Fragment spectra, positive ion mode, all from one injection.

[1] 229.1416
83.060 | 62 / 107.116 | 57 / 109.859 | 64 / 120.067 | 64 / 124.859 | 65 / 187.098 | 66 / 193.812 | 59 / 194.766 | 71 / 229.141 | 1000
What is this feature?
Ion formula C10H22NaO4+; adduct and structure open. This ion alone may not settle the call. RT 2.8 min.

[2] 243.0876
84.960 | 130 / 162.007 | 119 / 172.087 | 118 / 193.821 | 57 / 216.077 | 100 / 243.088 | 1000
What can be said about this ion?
Ion formula C12H11N4O2+; adduct and structure open. RT 3.2 min.

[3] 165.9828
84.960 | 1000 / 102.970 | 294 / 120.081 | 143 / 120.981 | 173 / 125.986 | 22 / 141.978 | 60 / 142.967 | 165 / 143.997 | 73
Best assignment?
Reads as inorganic or metal-containing ion. (p = 0.80). RT 0.9 min.

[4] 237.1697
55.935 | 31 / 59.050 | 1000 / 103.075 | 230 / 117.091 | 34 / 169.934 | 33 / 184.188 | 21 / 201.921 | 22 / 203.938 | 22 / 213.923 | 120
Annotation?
Likely formula C11H24O5 ([M+H]+, ion C11H25O5+). Class: Organooxygen compounds. This scan alone may not settle the call. (p = 0.91). RT 2.5 min.
Structure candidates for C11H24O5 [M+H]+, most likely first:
- 0.08 COCCOCCCOCCOCCOC (in silico)
- 0.06 COCCOCCOCC(C)OCCOC (in silico)
- 0.03 1-[1-[2-(2-methoxyethoxy)ethoxy]propan-2-yloxy]propan-2-ol, COCCOCCOCC(C)OCC(C)O
- 0.83 something else
Fragment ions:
- 103.075 C5H11O2+
- 59.050 C3H7O+

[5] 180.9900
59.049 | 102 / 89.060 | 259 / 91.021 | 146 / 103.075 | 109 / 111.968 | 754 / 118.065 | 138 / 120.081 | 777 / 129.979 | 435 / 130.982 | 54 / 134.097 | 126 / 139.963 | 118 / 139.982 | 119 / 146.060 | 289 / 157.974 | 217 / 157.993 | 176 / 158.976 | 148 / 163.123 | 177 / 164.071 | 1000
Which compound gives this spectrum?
Reads as inorganic or metal-containing ion. This scan alone may not settle the call. (p = 0.78). RT 0.5 min.

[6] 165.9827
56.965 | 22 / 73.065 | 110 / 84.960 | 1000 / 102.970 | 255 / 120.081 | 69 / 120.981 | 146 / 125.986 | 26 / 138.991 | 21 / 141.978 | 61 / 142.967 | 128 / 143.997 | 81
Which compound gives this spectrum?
Reads as inorganic or metal-containing ion. (p = 0.80). RT 1.5 min.

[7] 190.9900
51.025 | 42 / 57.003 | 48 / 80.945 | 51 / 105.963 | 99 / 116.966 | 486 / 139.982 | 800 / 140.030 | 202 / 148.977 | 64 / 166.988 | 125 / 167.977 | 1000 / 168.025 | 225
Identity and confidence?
Reads as inorganic or metal-containing ion. (p = 0.80). RT 3.0 min.

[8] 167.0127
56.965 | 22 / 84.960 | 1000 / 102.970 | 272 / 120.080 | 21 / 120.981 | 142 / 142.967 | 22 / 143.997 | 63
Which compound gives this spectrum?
Reads as inorganic or metal-containing ion. (p = 0.80). RT 1.1 min.

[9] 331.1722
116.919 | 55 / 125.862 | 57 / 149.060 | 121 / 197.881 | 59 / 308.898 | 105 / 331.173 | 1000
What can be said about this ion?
Ion formula probably C14H28NaO7+. This ion alone may not settle the call. RT 3.1 min.

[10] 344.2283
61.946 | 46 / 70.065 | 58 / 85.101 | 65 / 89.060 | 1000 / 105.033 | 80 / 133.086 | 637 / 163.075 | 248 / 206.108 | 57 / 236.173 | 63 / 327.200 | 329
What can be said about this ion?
[M+NH4]+ of C14H30O8, probably heptaethylene glycol, OCCOCCOCCOCCOCCOCCOCCO. Class: Organooxygen compounds. (p = 0.85). RT 2.1 min.
Structure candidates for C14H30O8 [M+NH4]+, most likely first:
- 0.85 heptaethylene glycol, OCCOCCOCCOCCOCCOCCOCCO
- 0.15 something else
Fragment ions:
- 327.200 C14H31O8+ (NH3 lost)
- 163.075 C10H11O2+
- 133.086 C6H13O3+ (piece *CCOCCOCCO)
- 105.033 C7H5O+
- 89.060 C4H9O2+ (piece *CCOCCO)
- 85.101 C6H13+

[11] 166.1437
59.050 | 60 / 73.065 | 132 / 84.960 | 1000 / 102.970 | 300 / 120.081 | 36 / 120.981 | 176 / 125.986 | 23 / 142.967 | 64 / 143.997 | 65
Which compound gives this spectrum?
Likely formula C7H16O3 ([M+NH4]+, ion C7H20NO3+). Some main peaks are unassigned, so the spectrum may be mixed. RT 1.4 min.

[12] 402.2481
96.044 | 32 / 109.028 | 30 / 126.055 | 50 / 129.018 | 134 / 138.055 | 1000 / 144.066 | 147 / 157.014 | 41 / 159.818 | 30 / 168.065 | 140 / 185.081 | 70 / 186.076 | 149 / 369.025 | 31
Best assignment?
Likely formula C20H35NO7 ([M+H]+, ion C20H36NO7+). Class: Organooxygen compounds. (p = 0.79). RT 4.4 min.
Fragment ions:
- 186.076 C8H12NO4+
- 185.081 C9H13O4+
- 168.065 C8H10NO3+
- 157.014 C6H5O5+
- 144.066 C6H10NO3+
- 138.055 C7H8NO2+
- 129.018 C5H5O4+
- 126.055 C6H8NO2+

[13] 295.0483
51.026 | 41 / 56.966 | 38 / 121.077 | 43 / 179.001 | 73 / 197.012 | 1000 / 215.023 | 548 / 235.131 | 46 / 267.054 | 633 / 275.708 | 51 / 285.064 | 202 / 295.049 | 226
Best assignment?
Reads as metal adduct ion. (p = 0.83). RT 3.4 min.

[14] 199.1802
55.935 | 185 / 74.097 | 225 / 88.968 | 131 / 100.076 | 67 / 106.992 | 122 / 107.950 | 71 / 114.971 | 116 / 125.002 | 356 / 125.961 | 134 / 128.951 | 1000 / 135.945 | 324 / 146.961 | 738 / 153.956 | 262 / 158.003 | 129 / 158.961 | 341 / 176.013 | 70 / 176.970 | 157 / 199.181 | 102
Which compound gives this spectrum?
Ion formula C11H23N2O+; adduct and structure open. This scan alone may not settle the call. Some main peaks are unassigned, so the spectrum may be mixed. RT 3.8 min.

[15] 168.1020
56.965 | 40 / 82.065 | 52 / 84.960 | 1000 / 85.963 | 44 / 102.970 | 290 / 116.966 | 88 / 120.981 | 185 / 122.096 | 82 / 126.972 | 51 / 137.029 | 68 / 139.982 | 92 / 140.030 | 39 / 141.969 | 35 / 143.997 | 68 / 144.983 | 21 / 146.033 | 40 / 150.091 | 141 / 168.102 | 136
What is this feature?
Ion formula probably C9H14NO2+. This ion alone may not settle the call. Some main peaks are unassigned, so the spectrum may be mixed. RT 0.7 min.

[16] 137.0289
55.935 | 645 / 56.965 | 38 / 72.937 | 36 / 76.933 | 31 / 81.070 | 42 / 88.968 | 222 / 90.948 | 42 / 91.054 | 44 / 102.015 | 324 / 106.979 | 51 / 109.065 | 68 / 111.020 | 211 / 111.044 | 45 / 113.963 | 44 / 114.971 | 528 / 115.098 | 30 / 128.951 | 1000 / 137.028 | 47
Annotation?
Reads as inorganic or metal-containing ion. (p = 0.80). RT 0.6 min.

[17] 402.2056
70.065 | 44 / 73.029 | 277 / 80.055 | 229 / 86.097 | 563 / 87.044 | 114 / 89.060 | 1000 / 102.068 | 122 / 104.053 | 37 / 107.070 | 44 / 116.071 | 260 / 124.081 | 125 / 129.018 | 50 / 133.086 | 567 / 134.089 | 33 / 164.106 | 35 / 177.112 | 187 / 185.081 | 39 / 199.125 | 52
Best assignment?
Likely formula C18H31N3O5S ([M+H]+, ion C18H32N3O5S+). This scan alone may not settle the call. (p = 0.88). RT 3.3 min.
Structure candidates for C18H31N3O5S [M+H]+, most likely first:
- 0.16 CCC(C)C(NC(=O)C(CCSC)NC(C)=O)C(=O)N1CCCC1C(=O)O (in silico)
- 0.84 something else
Fragment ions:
- 129.018 C5H5O4+
- 116.071 C5H10NO2+
- 107.070 C4H11O3+
- 87.044 C4H7O2+
- 86.097 C5H12N+
- 73.029 C3H5O2+
- 70.065 C4H8N+

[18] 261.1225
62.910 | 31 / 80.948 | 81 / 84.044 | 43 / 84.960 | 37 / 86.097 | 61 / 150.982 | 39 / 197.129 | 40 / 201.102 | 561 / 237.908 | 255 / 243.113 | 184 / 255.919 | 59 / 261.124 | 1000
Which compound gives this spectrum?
Likely formula C14H16N2O3 ([M+H]+, ion C14H17N2O3+). (p = 0.76). RT 0.6 min.
Fragment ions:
- 261.124 precursor
- 243.113 C14H15N2O2+ (H2O lost)
- 201.102 C12H13N2O+ (C2H4O2 lost)
- 86.097 C5H12N+
- 84.044 C4H6NO+

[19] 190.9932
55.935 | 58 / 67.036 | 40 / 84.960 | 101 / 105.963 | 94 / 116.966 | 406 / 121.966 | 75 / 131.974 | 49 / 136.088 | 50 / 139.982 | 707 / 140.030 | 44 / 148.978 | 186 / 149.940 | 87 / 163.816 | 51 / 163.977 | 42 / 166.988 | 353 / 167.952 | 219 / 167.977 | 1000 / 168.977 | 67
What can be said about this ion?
Reads as inorganic or metal-containing ion. (p = 0.80). RT 0.7 min.

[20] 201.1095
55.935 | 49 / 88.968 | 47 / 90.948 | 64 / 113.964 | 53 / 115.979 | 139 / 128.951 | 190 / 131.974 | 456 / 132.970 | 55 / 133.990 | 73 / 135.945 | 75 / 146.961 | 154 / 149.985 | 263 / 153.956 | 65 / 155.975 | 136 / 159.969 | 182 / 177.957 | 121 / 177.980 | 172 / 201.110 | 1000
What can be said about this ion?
Reads as inorganic or metal-containing ion. (p = 0.80). RT 0.8 min.

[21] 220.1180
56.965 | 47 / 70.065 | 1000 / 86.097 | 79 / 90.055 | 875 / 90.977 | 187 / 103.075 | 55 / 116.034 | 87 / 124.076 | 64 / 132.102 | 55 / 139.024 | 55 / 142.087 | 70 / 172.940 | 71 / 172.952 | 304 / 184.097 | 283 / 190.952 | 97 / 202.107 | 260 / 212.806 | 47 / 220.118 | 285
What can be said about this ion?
[M+H]+ of C9H17NO5; a weak lead is pantothenic acid, CC(C)(CO)C(O)C(=O)NCCC(=O)O or something close to it. (p = 0.60). RT 0.5 min.
Structure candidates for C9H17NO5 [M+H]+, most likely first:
- 0.39 pantothenic acid, CC(C)(CO)C(O)C(=O)NCCC(=O)O
- 0.03 COC(=O)CNC(=O)C(O)C(C)(C)CO
- 0.58 something else
Fragment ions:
- 220.118 precursor
- 202.107 C9H16NO4+ (H2O lost)
- 184.097 C9H14NO3+ (2 H2O lost)
- 142.087 C7H12NO2+ (C2H6O3 lost)
- 132.102 C6H14NO2+ (C3H4O3 lost)
- 124.076 C7H10NO+ (C2H8O4 lost)
- 116.034 C4H6NO3+
- 103.075 C5H11O2+
- 90.055 C3H8NO2+
- 86.097 C5H12N+
- 70.065 C4H8N+

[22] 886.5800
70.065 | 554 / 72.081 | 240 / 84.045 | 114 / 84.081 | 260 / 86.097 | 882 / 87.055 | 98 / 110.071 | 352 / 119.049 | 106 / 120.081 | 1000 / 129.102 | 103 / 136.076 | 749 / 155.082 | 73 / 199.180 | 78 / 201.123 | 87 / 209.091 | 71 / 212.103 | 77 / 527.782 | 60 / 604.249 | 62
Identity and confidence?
Low-mass fragments fit 155.082 C7H11N2O2+, 120.081 C8H10N+, 87.055 C3H7N2O+, 86.097 C5H12N+, 84.081 C5H10N+, 84.045 C4H6NO+, 72.081 C4H10N+, 70.065 C4H8N+. RT 4.5 min.

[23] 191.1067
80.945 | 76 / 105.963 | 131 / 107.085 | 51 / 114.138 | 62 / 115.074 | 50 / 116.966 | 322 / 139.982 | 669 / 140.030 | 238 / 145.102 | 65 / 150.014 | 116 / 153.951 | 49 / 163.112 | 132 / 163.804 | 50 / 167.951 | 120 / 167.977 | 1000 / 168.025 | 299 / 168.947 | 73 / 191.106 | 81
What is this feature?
Ion formula probably C12H15O2+. Some main peaks are unassigned, so the spectrum may be mixed. RT 3.5 min.

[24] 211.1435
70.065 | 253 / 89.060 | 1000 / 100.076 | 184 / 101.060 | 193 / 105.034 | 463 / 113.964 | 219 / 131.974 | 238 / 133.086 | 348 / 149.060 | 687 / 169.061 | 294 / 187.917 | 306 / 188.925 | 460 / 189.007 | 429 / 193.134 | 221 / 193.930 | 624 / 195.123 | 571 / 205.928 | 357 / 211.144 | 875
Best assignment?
Ion formula probably C11H19N2O2+. Some main peaks are unassigned, so the spectrum may be mixed. RT 0.5 min.

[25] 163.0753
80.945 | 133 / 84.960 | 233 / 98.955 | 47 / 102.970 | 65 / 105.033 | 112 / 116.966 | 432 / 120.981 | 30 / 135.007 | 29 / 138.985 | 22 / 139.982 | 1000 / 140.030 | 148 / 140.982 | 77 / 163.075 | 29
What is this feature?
Ion formula C10H11O2+; adduct and structure open. Some main peaks are unassigned, so the spectrum may be mixed. RT 1.7 min.

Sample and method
Species: Homo sapiens
Instrument: Q Exactive
Study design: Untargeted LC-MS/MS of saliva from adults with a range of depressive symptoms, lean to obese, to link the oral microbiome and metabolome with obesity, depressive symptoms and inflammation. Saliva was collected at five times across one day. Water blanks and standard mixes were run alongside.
Extract: 80% methanol
Material: saliva
Time: 10:00 h
Project: SEED - Saliva Dataset
